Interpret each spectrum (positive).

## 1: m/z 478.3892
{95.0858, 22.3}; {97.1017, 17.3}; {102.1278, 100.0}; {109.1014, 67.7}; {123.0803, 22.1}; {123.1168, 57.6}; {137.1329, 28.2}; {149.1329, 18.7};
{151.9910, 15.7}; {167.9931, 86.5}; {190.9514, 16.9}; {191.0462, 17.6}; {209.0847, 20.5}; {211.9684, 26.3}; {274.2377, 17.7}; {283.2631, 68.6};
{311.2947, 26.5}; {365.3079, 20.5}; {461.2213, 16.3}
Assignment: Low-mass fragments fit 149.1329 C11H17+, 137.1329 C10H17+, 123.1168 C9H15+, 109.1014 C8H13+, 102.1278 C6H16N+, 97.1017 C7H13+, 95.0858 C7H11+. RT 1807 s.

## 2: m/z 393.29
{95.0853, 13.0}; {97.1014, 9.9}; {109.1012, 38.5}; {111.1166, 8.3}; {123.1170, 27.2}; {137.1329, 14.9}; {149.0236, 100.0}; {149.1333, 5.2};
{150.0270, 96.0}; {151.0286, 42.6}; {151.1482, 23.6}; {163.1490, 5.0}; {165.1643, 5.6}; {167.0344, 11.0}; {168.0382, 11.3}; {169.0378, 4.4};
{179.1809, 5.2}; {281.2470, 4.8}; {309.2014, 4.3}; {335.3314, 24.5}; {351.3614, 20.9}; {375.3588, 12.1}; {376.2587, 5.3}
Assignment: Low-mass fragments fit 165.1643 C12H21+, 163.1490 C12H19+, 151.1482 C11H19+, 149.1333 C11H17+, 137.1329 C10H17+, 123.1170 C9H15+, 111.1166 C8H15+, 109.1012 C8H13+, 97.1014 C7H13+, 95.0853 C7H11+. RT 1813 s.

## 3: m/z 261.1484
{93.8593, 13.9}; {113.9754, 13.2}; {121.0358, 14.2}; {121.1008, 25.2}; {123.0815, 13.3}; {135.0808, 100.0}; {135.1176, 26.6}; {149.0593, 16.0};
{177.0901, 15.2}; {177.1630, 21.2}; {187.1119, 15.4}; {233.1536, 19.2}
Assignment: Low-mass fragments fit 135.1176 C10H15+, 135.0808 C9H11O+, 121.1008 C9H13+. RT 1820 s.

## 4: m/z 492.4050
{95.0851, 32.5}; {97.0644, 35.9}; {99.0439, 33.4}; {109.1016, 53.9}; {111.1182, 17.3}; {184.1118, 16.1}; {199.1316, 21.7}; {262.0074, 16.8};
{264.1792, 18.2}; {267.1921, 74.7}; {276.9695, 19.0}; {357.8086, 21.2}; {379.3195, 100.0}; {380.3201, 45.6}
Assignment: Low-mass fragments fit 109.1016 C8H13+, 95.0851 C7H11+. RT 1821 s.

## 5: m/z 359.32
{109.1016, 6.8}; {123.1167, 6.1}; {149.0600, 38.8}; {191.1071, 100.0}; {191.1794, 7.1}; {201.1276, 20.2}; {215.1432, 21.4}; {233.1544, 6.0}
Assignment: Low-mass fragments fit 123.1167 C9H15+, 109.1016 C8H13+. RT 1827 s.

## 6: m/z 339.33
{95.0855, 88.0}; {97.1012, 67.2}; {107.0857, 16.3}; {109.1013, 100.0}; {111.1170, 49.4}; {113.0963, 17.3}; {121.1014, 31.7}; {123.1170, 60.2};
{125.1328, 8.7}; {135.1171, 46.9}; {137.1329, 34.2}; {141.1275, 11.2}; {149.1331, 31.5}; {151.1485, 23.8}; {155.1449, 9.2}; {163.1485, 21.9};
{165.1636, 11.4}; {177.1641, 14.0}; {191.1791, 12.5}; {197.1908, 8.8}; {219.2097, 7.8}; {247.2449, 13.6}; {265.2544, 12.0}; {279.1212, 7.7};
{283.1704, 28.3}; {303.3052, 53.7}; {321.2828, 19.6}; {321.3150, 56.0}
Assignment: Low-mass fragments fit 137.1329 C10H17+, 135.1171 C10H15+, 125.1328 C9H17+, 123.1170 C9H15+, 121.1014 C9H13+, 113.0963 C7H13O+, 111.1170 C8H15+, 109.1013 C8H13+, 107.0857 C8H11+, 97.1012 C7H13+, 95.0855 C7H11+. RT 1831 s.

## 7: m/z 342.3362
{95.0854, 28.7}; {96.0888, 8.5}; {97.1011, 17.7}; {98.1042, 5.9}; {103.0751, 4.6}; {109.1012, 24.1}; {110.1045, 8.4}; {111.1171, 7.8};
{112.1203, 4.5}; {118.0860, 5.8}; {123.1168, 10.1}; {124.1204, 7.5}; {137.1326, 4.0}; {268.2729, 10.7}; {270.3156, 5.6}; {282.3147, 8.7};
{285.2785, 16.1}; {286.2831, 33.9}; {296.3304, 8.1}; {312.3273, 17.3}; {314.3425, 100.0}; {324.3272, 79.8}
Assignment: Low-mass fragments fit 123.1168 C9H15+, 118.0860 C5H12NO2+, 111.1171 C8H15+, 109.1012 C8H13+, 97.1011 C7H13+, 95.0854 C7H11+. RT 1836 s.

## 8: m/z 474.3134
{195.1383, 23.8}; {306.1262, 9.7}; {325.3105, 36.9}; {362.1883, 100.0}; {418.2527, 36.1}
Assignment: No annotation. RT 1838 s.

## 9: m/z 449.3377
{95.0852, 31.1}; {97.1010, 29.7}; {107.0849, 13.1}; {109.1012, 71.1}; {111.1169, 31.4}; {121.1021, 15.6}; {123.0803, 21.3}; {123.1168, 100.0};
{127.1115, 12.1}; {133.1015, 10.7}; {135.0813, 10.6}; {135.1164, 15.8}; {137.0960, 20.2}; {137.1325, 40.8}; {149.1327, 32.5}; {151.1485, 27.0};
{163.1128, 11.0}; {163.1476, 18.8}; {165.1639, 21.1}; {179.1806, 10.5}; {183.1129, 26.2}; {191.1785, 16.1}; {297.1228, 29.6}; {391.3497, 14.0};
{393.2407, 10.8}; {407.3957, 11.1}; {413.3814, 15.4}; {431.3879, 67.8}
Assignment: Low-mass fragments fit 165.1639 C12H21+, 163.1476 C12H19+, 163.1128 C11H15O+, 151.1485 C11H19+, 149.1327 C11H17+, 137.1325 C10H17+, 135.1164 C10H15+, 135.0813 C9H11O+, 133.1015 C10H13+, 123.1168 C9H15+, 121.1021 C9H13+, 111.1169 C8H15+, 109.1012 C8H13+, 107.0849 C8H11+, 97.1010 C7H13+, 95.0852 C7H11+. RT 1841 s.

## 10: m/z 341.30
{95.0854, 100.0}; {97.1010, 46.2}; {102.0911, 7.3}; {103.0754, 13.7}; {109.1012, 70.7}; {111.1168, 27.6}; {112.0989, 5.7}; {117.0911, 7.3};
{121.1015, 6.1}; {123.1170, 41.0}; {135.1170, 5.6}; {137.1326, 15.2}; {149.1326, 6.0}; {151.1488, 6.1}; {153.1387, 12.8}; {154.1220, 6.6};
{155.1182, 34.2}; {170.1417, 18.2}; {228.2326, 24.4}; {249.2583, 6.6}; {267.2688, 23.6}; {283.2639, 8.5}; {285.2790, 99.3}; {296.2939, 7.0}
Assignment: Low-mass fragments fit 153.1387 C9H17N2+, 151.1488 C11H19+, 137.1326 C10H17+, 135.1170 C10H15+, 123.1170 C9H15+, 121.1015 C9H13+, 111.1168 C8H15+, 109.1012 C8H13+, 97.1010 C7H13+, 95.0854 C7H11+. RT 1845 s.

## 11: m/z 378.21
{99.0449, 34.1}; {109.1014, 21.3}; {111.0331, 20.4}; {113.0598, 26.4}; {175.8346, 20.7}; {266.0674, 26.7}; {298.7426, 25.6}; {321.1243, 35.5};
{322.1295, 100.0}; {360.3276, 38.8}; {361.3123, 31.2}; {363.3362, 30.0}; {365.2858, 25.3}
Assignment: Low-mass fragments fit 109.1014 C8H13+, 99.0449 C5H7O2+. RT 1846 s.

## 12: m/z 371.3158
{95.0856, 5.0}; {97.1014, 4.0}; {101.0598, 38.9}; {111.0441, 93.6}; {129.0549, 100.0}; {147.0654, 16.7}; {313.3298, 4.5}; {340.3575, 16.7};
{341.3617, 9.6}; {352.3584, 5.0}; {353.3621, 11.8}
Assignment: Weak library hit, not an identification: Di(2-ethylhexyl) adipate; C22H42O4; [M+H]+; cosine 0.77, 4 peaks. Low-mass fragments fit 129.0549 C6H9O3+. RT 1863 s.

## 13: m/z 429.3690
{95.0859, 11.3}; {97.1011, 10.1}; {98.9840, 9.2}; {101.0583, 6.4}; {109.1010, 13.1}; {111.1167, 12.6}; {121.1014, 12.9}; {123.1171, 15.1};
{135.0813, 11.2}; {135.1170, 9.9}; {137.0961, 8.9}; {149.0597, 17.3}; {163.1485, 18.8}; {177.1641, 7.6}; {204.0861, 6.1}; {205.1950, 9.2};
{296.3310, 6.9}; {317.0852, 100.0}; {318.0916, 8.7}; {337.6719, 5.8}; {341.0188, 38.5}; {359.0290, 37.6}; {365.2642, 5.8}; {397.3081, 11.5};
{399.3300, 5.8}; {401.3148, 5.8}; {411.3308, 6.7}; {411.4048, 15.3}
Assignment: Low-mass fragments fit 163.1485 C12H19+, 135.1170 C10H15+, 135.0813 C9H11O+, 123.1171 C9H15+, 121.1014 C9H13+, 111.1167 C8H15+, 109.1010 C8H13+, 97.1011 C7H13+, 95.0859 C7H11+. RT 1873 s.

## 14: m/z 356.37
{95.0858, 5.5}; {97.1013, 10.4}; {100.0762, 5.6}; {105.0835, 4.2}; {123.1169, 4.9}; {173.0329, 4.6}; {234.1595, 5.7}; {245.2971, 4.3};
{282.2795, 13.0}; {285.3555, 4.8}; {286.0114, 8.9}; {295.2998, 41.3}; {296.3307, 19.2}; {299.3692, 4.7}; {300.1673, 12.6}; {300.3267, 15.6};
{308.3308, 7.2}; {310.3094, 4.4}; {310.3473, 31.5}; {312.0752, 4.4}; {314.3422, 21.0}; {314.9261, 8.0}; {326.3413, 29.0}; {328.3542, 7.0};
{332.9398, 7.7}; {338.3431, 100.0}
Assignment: Low-mass fragments fit 100.0762 C5H10NO+, 97.1013 C7H13+, 95.0858 C7H11+. RT 1876 s.

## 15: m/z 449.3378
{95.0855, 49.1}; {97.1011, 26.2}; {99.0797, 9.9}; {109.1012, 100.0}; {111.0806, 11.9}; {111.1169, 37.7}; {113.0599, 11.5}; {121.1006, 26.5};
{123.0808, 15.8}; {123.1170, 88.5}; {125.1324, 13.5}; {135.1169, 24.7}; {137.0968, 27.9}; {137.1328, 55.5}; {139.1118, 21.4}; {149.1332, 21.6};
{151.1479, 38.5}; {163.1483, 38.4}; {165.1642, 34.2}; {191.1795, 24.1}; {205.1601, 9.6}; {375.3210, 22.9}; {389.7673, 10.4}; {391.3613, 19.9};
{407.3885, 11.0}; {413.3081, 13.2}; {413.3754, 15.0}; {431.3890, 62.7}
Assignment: Low-mass fragments fit 165.1642 C12H21+, 163.1483 C12H19+, 151.1479 C11H19+, 149.1332 C11H17+, 137.1328 C10H17+, 137.0968 C9H13O+, 135.1169 C10H15+, 125.1324 C9H17+, 123.1170 C9H15+, 123.0808 C8H11O+, 121.1006 C9H13+, 113.0599 C6H9O2+, 111.1169 C8H15+, 109.1012 C8H13+, 97.1011 C7H13+, 95.0855 C7H11+. RT 1902 s.

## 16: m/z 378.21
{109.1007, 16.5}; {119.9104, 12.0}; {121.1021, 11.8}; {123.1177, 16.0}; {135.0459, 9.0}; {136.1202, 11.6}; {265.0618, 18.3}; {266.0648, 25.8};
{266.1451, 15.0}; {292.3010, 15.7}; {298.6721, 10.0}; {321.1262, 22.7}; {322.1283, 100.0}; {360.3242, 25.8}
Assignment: Low-mass fragments fit 123.1177 C9H15+, 121.1021 C9H13+, 109.1007 C8H13+. RT 1908 s.

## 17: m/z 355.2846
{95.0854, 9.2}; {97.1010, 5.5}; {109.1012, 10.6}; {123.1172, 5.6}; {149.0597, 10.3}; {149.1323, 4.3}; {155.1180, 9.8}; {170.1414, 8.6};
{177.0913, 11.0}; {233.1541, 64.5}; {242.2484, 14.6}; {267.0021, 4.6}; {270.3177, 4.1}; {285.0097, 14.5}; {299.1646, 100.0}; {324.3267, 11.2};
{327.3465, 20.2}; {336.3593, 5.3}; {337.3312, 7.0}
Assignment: Low-mass fragments fit 123.1172 C9H15+, 109.1012 C8H13+, 97.1010 C7H13+, 95.0854 C7H11+. RT 1914 s.

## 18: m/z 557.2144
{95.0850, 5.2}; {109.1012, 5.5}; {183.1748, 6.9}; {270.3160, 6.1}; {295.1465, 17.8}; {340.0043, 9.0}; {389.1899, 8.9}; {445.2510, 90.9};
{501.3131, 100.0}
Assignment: Low-mass fragments fit 109.1012 C8H13+, 95.0850 C7H11+. RT 1933 s.

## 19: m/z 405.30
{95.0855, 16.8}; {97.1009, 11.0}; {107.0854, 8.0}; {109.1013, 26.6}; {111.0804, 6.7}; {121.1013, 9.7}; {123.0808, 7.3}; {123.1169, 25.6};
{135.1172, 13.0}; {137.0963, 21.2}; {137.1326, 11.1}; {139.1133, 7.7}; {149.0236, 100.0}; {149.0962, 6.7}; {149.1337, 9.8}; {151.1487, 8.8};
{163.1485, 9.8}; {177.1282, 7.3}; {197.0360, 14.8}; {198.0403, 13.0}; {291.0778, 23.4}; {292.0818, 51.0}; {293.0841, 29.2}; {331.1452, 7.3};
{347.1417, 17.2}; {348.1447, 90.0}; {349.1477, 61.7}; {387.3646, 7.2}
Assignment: Low-mass fragments fit 163.1485 C12H19+, 151.1487 C11H19+, 137.1326 C10H17+, 137.0963 C9H13O+, 135.1172 C10H15+, 123.1169 C9H15+, 123.0808 C8H11O+, 121.1013 C9H13+, 109.1013 C8H13+, 107.0854 C8H11+, 97.1009 C7H13+, 95.0855 C7H11+. RT 1940 s.

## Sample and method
Species: Homo sapiens
Acquired on: LTQ Orbitrap Velos
Study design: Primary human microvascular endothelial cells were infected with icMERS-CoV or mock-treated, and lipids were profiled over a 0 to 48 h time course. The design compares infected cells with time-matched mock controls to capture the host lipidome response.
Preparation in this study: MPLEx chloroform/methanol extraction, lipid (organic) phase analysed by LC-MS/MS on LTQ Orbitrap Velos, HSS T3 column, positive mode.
Run details: time: 36 h; material: primary human microvascular endothelial cells; extract: MPLEx chloroform phase (lipids); treatment: mock infection; method: lipidomics, positive mode, HSS T3 column, LTQ Orbitrap Velos
Dataset: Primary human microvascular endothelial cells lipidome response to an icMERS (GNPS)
